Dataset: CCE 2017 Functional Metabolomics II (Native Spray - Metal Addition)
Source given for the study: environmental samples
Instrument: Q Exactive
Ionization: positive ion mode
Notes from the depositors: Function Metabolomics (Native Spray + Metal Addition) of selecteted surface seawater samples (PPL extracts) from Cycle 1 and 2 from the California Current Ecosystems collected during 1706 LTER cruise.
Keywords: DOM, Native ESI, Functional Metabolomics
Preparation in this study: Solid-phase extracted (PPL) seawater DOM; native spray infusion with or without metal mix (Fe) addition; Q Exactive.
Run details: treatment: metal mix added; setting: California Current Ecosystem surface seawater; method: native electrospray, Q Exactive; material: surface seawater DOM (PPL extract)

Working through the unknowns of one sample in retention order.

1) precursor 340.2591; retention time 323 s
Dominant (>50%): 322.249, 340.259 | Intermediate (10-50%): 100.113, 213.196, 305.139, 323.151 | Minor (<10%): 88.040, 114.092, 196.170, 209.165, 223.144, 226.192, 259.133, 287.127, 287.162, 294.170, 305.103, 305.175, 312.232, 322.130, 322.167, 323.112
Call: C18H34N3O3+; most likely C18H33N3O3 as [M+H]+. No structure assigned.

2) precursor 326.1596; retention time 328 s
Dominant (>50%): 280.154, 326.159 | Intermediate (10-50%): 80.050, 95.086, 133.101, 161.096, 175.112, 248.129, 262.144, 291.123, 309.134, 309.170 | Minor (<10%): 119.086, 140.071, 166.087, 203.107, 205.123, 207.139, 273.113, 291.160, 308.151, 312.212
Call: Ion formula C16H24NO6+; adduct and structure open. Likely class: Carboxylic acids and derivatives.
Annotated peaks: m/z 80.050 C5H6N+; m/z 95.086 C7H11+; m/z 119.086 C9H11+; m/z 133.101 C10H13+; m/z 140.071 C7H10NO2+; m/z 161.096 C11H13O+; m/z 166.087 C9H12NO2+; m/z 175.112 C12H15O+; m/z 203.107 C13H15O2+; m/z 205.123 C13H17O2+; m/z 207.139 C13H19O2+; m/z 248.129 C14H18NO3+ (C2H6O3 lost); m/z 262.144 C15H20NO3+ (CH2O2 + H2O lost); m/z 273.113 C16H17O4+ (2 H2O + NH3 lost); m/z 308.151 C16H22NO5+ (H2O lost); m/z 309.134 C16H21O6+ (NH3 lost); m/z 326.159 C16H24NO6+ (precursor)

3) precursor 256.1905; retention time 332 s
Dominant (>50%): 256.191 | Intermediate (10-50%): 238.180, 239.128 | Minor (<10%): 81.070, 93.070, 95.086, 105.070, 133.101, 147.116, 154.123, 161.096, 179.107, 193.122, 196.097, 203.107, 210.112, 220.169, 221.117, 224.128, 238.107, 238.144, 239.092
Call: Ion formula probably C14H26NO3+.

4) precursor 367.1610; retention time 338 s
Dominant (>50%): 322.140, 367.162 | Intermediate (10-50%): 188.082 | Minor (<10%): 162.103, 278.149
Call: Ion formula probably C16H23N4O6+.

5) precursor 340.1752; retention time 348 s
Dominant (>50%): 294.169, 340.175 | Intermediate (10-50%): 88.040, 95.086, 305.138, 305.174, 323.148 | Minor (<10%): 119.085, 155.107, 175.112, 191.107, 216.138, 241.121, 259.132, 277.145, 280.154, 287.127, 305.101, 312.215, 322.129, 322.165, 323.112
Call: Ion formula C17H26NO6+; adduct and structure open. A better scan would help confirm this.

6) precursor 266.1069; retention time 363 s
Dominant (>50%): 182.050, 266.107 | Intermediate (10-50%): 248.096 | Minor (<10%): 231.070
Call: Likely CSc1nc(NCC=C(C)CO)c2[nH]cnc2n1 (C11H15N5OS, [M+H]+). Likely class: Imidazopyrimidines.
Ranked candidates for C11H15N5OS [M+H]+: 80% CSc1nc(NCC=C(C)CO)c2[nH]cnc2n1; 20% other
Annotated peaks: m/z 182.050 C6H8N5S+ (C5H8O lost); m/z 231.070 C11H11N4S+ (H2O + NH3 lost); m/z 266.107 C11H16N5OS+ (precursor)

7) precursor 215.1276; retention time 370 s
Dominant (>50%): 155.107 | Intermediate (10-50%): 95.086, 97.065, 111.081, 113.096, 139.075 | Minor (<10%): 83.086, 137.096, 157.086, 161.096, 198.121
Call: Tentatively 8,10-dioxoundecanoic acid, CC(=O)CC(=O)CCCCCCC(=O)O (C11H18O4, [M+H]+). Likely class: Keto acids and derivatives.
Ranked candidates for C11H18O4 [M+H]+: 60% 8,10-dioxoundecanoic acid, CC(=O)CC(=O)CCCCCCC(=O)O; 3% 6,8-dioxononyl acetate, CC(=O)CC(=O)CCCCCOC(C)=O; 37% other
Annotated peaks: m/z 83.086 C6H11+; m/z 95.086 C7H11+; m/z 97.065 C6H9O+; m/z 111.081 C7H11O+; m/z 113.096 C7H13O+; m/z 137.096 C9H13O+ (C2H6O3 lost); m/z 139.075 C8H11O2+ (C3H8O2 lost); m/z 155.107 C9H15O2+ (C2H4O2 lost); m/z 157.086 C8H13O3+ (C3H6O lost); m/z 161.096 C11H13O+ (3 H2O lost)

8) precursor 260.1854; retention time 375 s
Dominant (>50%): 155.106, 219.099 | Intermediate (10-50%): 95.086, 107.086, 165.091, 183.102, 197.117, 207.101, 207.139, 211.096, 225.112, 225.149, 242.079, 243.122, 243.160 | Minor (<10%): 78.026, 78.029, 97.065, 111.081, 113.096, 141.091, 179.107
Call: C13H26NO4+; most likely C13H22O4 as [M+NH4]+. No structure assigned.
Annotated peaks: m/z 95.086 C7H11+; m/z 97.065 C6H9O+; m/z 107.086 C8H11+; m/z 111.081 C7H11O+; m/z 113.096 C7H13O+; m/z 141.091 C8H13O2+; m/z 155.106 C9H15O2+; m/z 165.091 C10H13O2+ (C3H13NO2 lost); m/z 179.107 C11H15O2+ (C2H11NO2 lost); m/z 183.102 C10H15O3+ (C3H11NO lost); m/z 197.117 C11H17O3+ (C2H9NO lost); m/z 207.139 C13H19O2+ (2 H2O + NH3 lost); m/z 225.149 C13H21O3+ (H2O + NH3 lost); m/z 243.160 C13H23O4+ (NH3 lost)
